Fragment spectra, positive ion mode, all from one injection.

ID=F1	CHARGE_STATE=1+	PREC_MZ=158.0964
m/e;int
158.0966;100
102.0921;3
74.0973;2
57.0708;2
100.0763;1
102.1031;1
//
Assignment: Tentative composition C11H12N+. A better scan would help confirm this. Elutes at 15.2 min. Collision energy 30.

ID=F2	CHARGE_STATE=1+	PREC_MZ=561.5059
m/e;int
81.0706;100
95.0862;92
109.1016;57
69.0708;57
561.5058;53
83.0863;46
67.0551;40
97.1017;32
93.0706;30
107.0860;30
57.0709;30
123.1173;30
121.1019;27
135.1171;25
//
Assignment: Candidate ion formulas, none certain: C37H69OS+, score 0.42. Fragments with one fitting formula: 135.1171 C10H15+, 123.1173 C9H15+, 121.1019 C9H13+, 109.1016 C8H13+, 107.0860 C8H11+, 97.1017 C7H13+, 95.0862 C7H11+, 93.0706 C7H9+, 83.0863 C6H11+, 81.0706 C6H9+, 69.0708 C5H9+, 67.0551 C5H7+, 57.0709 C4H9+. Elutes at 15.3 min. Collision energy 30.

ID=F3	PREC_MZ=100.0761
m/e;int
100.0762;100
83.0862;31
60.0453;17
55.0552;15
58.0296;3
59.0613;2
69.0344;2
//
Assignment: Tentative composition C5H10NO+. Elutes at 15.4 min. Collision energy 30.
Peaks:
  55.0552 = C4H7+ loss of CH3NO
  58.0296 = C2H4NO+ loss of C3H6
  60.0453 = C2H6NO+ loss of C3H4
  69.0344 = C4H5O+ loss of CH5N
  100.0762 = precursor

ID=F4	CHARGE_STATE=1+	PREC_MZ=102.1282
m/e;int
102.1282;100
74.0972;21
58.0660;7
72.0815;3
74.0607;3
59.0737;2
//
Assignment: Likely Triethylamine, CCN(CC)CC (C6H15N, [M+H]+). Elutes at 15.3 min. Collision energy 30.
Candidates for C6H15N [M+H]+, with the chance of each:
  Triethylamine, CCN(CC)CC (76%)
  something else (24%)
Peaks:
  58.0660 = C3H8N+ loss of C3H8
  72.0815 = C4H10N+ loss of C2H6
  74.0972 = C4H12N+ loss of C2H4
  102.1282 = precursor

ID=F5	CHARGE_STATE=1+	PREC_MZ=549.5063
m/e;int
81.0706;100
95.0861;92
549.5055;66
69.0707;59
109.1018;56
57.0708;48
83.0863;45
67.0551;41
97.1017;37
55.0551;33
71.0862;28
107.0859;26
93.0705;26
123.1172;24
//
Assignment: Candidate ion formulas, none certain: C36H69OS+, score 0.53. Assuming C36H69OS+: main product ions: 123.1172 C9H15+, 109.1018 C8H13+, 107.0859 C8H11+, 97.1017 C7H13+, 95.0861 C7H11+, 93.0705 C7H9+, 83.0863 C6H11+, 81.0706 C6H9+, 71.0862 C5H11+, 69.0707 C5H9+, 67.0551 C5H7+, 57.0708 C4H9+, 55.0551 C4H7+. Elutes at 15.3 min. Collision energy 30.

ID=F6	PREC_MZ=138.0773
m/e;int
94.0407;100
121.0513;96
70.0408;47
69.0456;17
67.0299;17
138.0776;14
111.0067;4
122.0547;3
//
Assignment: C5H8N5+; most likely C5H7N5 as [M+H]+. No structure assigned. The spectrum may be mixed. Elutes at 15.3 min. Collision energy 30.
Peaks:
  67.0299 = C3H3N2+ loss of C2H5N3
  69.0456 = C3H5N2+ loss of C2H3N3
  94.0407 = C4H4N3+ loss of CH4N2
  121.0513 = C5H5N4+ loss of NH3
  138.0776 = precursor

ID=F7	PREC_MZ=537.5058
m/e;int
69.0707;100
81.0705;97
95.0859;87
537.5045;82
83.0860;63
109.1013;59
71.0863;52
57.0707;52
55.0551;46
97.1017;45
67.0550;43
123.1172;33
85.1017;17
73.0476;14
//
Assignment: Candidate ion formulas, none certain: C35H69OS+, score 0.45. Fragments with one fitting formula: 123.1172 C9H15+, 109.1013 C8H13+, 97.1017 C7H13+, 95.0859 C7H11+, 85.1017 C6H13+, 83.0860 C6H11+, 81.0705 C6H9+, 71.0863 C5H11+, 69.0707 C5H9+, 67.0550 C5H7+, 57.0707 C4H9+, 55.0551 C4H7+. Elutes at 15.4 min. Collision energy 30.

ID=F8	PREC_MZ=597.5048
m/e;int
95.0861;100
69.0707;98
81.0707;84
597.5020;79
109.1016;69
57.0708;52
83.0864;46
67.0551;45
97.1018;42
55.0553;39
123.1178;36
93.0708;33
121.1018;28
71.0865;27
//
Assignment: Fragments with one fitting formula: 123.1178 C9H15+, 121.1018 C9H13+, 109.1016 C8H13+, 97.1018 C7H13+, 95.0861 C7H11+, 93.0708 C7H9+, 83.0864 C6H11+, 81.0707 C6H9+, 71.0865 C5H11+, 69.0707 C5H9+, 67.0551 C5H7+, 57.0708 C4H9+. Elutes at 15.4 min. Collision energy 30.

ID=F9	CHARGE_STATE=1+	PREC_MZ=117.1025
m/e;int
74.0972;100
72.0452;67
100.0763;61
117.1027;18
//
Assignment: Likely 1,1-diethylurea, CCN(CC)C(N)=O (C5H12N2O, [M+H]+). Likely class: Organic carbonic acids and derivatives. Elutes at 15.2 min. Collision energy 30.
Candidates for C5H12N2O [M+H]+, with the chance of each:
  1,1-diethylurea, CCN(CC)C(N)=O (75%)
  something else (25%)
Peaks:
  72.0452 = C3H6NO+ loss of C2H7N
  74.0972 = C4H12N+ loss of HNCO
  100.0763 = C5H10NO+ loss of NH3
  117.1027 = precursor

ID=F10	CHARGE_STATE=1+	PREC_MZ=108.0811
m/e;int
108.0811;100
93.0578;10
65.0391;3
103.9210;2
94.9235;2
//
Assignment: Tentative composition C7H10N+. Elutes at 15.3 min. Collision energy 30.
Candidates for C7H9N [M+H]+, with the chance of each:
  4-Methylaniline, Cc1ccc(N)cc1 (39%)
  N-Methylaniline, CNc1ccccc1 (4%)
  something else (57%)
Peaks:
  65.0391 = C5H5+ loss of C2H5N
  93.0578 = C6H7N+•
  108.0811 = precursor

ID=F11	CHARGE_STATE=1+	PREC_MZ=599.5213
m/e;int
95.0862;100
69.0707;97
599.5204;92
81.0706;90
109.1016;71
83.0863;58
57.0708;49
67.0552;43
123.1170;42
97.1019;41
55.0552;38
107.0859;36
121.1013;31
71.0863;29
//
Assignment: Fragments with one fitting formula: 123.1170 C9H15+, 121.1013 C9H13+, 109.1016 C8H13+, 107.0859 C8H11+, 97.1019 C7H13+, 95.0862 C7H11+, 83.0863 C6H11+, 81.0706 C6H9+, 71.0863 C5H11+, 69.0707 C5H9+, 67.0552 C5H7+, 57.0708 C4H9+, 55.0552 C4H7+. Elutes at 15.3 min. Collision energy 30.

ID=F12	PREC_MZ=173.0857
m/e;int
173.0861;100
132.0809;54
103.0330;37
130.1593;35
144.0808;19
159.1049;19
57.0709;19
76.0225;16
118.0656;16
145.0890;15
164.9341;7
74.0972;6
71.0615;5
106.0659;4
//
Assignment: C6H13N4S+; most likely C6H12N4S as [M+H]+. No structure assigned. The spectrum may be mixed. Elutes at 15.3 min. Collision energy 30.

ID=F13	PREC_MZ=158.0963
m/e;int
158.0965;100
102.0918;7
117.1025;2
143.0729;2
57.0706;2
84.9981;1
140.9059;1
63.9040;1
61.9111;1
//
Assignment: Tentative composition C11H12N+. Possibly formed in the source. Elutes at 15.3 min. Collision energy 30.

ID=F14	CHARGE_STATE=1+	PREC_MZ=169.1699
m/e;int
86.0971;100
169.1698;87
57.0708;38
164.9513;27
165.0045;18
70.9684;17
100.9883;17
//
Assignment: C10H21N2+; most likely C10H20N2 as [M+H]+. No structure assigned. A better scan would help confirm this. Elutes at 15.3 min. Collision energy 30.
Candidates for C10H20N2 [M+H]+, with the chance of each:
  4-Piperidinopiperidine, C1CCN(C2CCNCC2)CC1 (31%)
  3-amino-4,4-dimethyl-2-propan-2-ylpentanenitrile, CC(C)C(C#N)C(N)C(C)(C)C (5%)
  2-(butan-2-ylamino)-4-methylpentanenitrile, CCC(C)NC(C#N)CC(C)C (3%)
  something else (61%)
Peaks:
  57.0708 = C4H9+
  86.0971 = C5H12N+ loss of C5H9N
  169.1698 = precursor

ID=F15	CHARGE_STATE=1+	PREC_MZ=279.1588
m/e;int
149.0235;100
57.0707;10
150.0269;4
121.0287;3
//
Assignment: Tentatively Dibutyl phthalate, CCCCOC(=O)c1ccccc1C(=O)OCCCC or a related isomer (C16H22O4, [M+H]+). Likely class: Benzene and substituted derivatives. Elutes at 15.3 min. Collision energy 30.
Candidates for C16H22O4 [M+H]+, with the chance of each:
  Dibutyl phthalate, CCCCOC(=O)c1ccccc1C(=O)OCCCC (68%)
  Diisobutyl phthalate, CC(C)COC(=O)c1ccccc1C(=O)OCC(C)C (9%)
  something else (23%)
Peaks:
  57.0707 = C4H9+
  149.0235 = C8H5O3+

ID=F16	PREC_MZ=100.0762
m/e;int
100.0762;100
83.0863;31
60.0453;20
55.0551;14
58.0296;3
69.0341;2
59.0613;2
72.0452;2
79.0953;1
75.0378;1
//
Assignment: Tentative composition C5H10NO+. Elutes at 15.2 min. Collision energy 30.
Candidates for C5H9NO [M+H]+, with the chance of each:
  alpha-Valerolactam, CCCC1NC1=O (10%)
  something else (90%)
Peaks:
  55.0551 = C4H7+ loss of CH3NO
  58.0296 = C2H4NO+ loss of C3H6
  60.0453 = C2H6NO+ loss of C3H4
  69.0341 = C4H5O+ loss of CH5N
  72.0452 = C3H6NO+ loss of C2H4
  100.0762 = precursor

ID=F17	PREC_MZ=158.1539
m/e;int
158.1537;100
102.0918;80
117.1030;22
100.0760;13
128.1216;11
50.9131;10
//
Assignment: C9H20NO+; most likely C9H19NO as [M+H]+. No structure assigned. The spectrum may be mixed. Elutes at 15.4 min. Collision energy 30.
Peaks:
  100.0760 = C5H10NO+ loss of C4H10
  102.0918 = C5H12NO+ loss of C4H8
  158.1537 = precursor

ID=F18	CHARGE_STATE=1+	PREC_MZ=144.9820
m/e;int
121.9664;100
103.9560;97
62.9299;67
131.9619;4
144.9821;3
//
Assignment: Reads as inorganic or metal-containing ion. Elutes at 15.4 min. Collision energy 30.

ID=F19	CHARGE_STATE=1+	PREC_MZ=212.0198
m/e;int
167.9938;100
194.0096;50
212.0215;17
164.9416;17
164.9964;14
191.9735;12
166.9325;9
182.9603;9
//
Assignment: C9H10NOS2+; most likely C9H9NOS2 as [M+H]+. No structure assigned. A better scan would help confirm this. Elutes at 15.2 min. Collision energy 30.
Candidates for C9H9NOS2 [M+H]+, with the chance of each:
  2-(1,3-benzothiazol-2-ylsulfanyl)ethanol, OCCSc1nc2ccccc2s1 (43%)
  1-(1,3-benzothiazol-2-ylsulfanyl)ethanol, CC(O)Sc1nc2ccccc2s1 (5%)
  something else (52%)
Peaks:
  167.9938 = C7H6NS2+ loss of C2H4O
  194.0096 = C9H8NS2+ loss of H2O
  212.0215 = precursor

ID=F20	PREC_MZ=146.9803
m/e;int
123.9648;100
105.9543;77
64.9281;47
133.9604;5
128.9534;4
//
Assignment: Reads as inorganic or metal-containing ion. Elutes at 15.3 min. Collision energy 30.

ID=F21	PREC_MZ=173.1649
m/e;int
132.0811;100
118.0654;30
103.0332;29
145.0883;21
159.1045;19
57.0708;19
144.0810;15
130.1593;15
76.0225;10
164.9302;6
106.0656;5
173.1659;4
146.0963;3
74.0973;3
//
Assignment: Tentative composition C9H21N2O+. This spectrum alone may not be enough to confirm it. Some main peaks are unassigned, so the spectrum may be mixed. The spectrum may be mixed. Elutes at 15.3 min. Collision energy 30.

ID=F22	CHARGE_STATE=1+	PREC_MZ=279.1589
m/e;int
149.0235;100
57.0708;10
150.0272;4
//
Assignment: Tentatively Dibutyl phthalate, CCCCOC(=O)c1ccccc1C(=O)OCCCC or a related isomer (C16H22O4, [M+H]+). Likely class: Benzene and substituted derivatives. Elutes at 15.2 min. Collision energy 30.
Candidates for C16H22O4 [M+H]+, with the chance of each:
  Dibutyl phthalate, CCCCOC(=O)c1ccccc1C(=O)OCCCC (68%)
  Diisobutyl phthalate, CC(C)COC(=O)c1ccccc1C(=O)OCC(C)C (9%)
  something else (23%)
Peaks:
  57.0708 = C4H9+
  149.0235 = C8H5O3+

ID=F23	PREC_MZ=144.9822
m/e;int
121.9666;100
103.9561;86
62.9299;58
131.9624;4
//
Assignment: Reads as inorganic or metal-containing ion. Elutes at 15.3 min. Collision energy 30.

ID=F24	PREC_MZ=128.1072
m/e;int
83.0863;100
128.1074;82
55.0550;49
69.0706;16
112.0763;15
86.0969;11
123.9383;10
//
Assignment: [M+H]+ of C7H13NO; best candidate, uncertain: N-Cyclohexylformamide, O=CNC1CCCCC1. Elutes at 15.3 min. Collision energy 30.
Candidates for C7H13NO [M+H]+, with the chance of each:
  N-Cyclohexylformamide, O=CNC1CCCCC1 (54%)
  Cyclohexanecarboxamide, NC(=O)C1CCCCC1 (4%)
  something else (42%)
Peaks:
  55.0550 = C4H7+ loss of C3H7NO
  69.0706 = C5H9+ loss of C2H5NO
  83.0863 = C6H11+ loss of CH3NO
  86.0969 = C5H12N+ loss of C2H2O
  112.0763 = C6H10NO+ loss of CH4
  128.1074 = precursor

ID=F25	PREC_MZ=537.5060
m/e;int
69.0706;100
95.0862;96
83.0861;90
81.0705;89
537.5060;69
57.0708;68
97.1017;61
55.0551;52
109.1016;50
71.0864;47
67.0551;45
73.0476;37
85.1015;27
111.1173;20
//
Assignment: Candidate ion formulas, none certain: C35H69OS+, score 0.39. Fragments with one fitting formula: 111.1173 C8H15+, 109.1016 C8H13+, 97.1017 C7H13+, 95.0862 C7H11+, 85.1015 C6H13+, 83.0861 C6H11+, 81.0705 C6H9+, 71.0864 C5H11+, 69.0706 C5H9+, 67.0551 C5H7+, 57.0708 C4H9+, 55.0551 C4H7+. Elutes at 15.2 min. Collision energy 30.

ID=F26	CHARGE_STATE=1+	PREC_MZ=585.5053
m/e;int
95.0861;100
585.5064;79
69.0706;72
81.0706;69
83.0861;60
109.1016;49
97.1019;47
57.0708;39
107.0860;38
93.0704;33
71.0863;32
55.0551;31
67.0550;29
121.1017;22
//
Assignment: Fragments with one fitting formula: 121.1017 C9H13+, 109.1016 C8H13+, 107.0860 C8H11+, 97.1019 C7H13+, 95.0861 C7H11+, 93.0704 C7H9+, 83.0861 C6H11+, 81.0706 C6H9+, 71.0863 C5H11+, 69.0706 C5H9+, 67.0550 C5H7+, 57.0708 C4H9+, 55.0551 C4H7+. Elutes at 15.3 min. Collision energy 30.

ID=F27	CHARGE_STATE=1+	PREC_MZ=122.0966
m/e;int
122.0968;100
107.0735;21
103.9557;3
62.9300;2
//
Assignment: C8H12N+; most likely C8H11N as [M+H]+. No structure assigned. Elutes at 15.3 min. Collision energy 30.
Candidates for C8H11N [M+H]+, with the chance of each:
  N,N-Dimethylaniline, CN(C)c1ccccc1 (39%)
  2,4-Dimethylaniline, Cc1ccc(N)c(C)c1 (15%)
  3,4-Dimethylaniline, Cc1ccc(N)cc1C (10%)
  something else (36%)
Peaks:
  107.0735 = C7H9N+•
  122.0968 = precursor

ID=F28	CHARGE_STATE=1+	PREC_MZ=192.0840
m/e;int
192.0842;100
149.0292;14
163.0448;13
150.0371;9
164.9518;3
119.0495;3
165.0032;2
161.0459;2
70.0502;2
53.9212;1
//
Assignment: Tentative composition C11H14NS+. This spectrum alone may not be enough to confirm it. Elutes at 15.3 min. Collision energy 30.
Peaks:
  149.0292 = C8H7NS+•
  150.0371 = C8H8NS+ loss of C3H6
  163.0448 = C9H9NS+•
  192.0842 = precursor

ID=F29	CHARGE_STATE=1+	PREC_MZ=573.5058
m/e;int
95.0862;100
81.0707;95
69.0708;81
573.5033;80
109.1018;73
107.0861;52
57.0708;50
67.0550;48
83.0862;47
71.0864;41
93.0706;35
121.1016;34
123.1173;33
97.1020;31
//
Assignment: Candidate ion formulas, none certain: C38H69OS+, score 0.74. The first would be C38H68OS as [M+H]+. Assuming C38H69OS+: main product ions: 123.1173 C9H15+, 121.1016 C9H13+, 109.1018 C8H13+, 107.0861 C8H11+, 97.1020 C7H13+, 95.0862 C7H11+, 93.0706 C7H9+, 83.0862 C6H11+, 81.0707 C6H9+, 71.0864 C5H11+, 69.0708 C5H9+, 67.0550 C5H7+, 57.0708 C4H9+. Elutes at 15.3 min. Collision energy 30.

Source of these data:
Species: Homo sapiens
Acquired on: Thermo Q Exactive Orbitrap
Method: positive mode, reversed phase
Material: cultured cells
Time: 24 h
Strain: 5637 bladder cancer cell line
Sample: chromatography: Reversed phase; Acquity UPLC HSS T3 (150 x 2.1mm,1.8um); treatment: Hypoxia plus glucose restriction
Dataset: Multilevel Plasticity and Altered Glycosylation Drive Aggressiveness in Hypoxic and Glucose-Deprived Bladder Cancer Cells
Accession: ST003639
